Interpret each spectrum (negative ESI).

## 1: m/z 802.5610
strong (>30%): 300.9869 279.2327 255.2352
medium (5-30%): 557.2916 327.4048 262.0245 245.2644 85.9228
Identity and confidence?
Ion formula C43H81NO10P-; adduct and structure open. tR 594 s. CE 40.

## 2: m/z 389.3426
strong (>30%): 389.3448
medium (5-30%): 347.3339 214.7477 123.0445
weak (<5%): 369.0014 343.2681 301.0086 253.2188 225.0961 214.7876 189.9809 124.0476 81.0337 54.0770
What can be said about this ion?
No annotation. tR 593 s. CE 40.

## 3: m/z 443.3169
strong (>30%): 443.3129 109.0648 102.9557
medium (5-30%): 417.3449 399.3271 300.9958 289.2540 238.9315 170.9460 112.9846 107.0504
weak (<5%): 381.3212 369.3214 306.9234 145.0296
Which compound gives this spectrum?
Ion formula probably C28H43O4-. tR 594 s. CE 40.

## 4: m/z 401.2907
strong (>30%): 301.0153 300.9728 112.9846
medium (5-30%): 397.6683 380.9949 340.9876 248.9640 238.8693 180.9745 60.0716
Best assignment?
Ion formula probably C22H41O6-. Some main peaks are unassigned, so the spectrum may be mixed. tR 594 s. CE 40.

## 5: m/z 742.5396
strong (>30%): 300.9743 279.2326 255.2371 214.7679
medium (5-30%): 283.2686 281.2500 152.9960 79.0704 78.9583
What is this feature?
Ion formula probably C41H77NO8P-. tR 593 s. CE 40.

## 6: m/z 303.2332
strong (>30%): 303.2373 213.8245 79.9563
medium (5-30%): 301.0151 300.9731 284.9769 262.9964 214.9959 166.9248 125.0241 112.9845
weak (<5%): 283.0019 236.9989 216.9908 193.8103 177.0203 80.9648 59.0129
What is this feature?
Unassigned. tR 594 s. CE 40.

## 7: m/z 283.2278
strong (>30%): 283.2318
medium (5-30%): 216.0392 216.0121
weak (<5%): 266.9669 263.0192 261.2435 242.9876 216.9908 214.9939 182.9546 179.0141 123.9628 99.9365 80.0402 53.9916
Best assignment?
Ion formula probably C17H31O3-. A better scan would help confirm this. The spectrum may be mixed. tR 594 s. CE 40.

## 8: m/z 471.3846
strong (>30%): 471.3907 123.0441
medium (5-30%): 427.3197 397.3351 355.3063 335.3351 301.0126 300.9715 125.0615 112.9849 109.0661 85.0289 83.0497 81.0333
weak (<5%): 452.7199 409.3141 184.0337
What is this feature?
No annotation. The spectrum may be mixed. tR 593 s. CE 40.

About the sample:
Organism or sample type: Triticum aestivum
Instrument: Thermo Q Exactive HF-X Orbitrap
Preparation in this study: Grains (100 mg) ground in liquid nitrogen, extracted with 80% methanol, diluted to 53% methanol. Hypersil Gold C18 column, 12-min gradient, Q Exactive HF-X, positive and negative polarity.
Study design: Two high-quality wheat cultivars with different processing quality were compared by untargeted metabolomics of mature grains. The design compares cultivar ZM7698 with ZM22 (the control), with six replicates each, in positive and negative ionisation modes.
Strain: Zhengmai 7698
Extract: 80% methanol
Method: negative polarity, C18
Material: grain
Data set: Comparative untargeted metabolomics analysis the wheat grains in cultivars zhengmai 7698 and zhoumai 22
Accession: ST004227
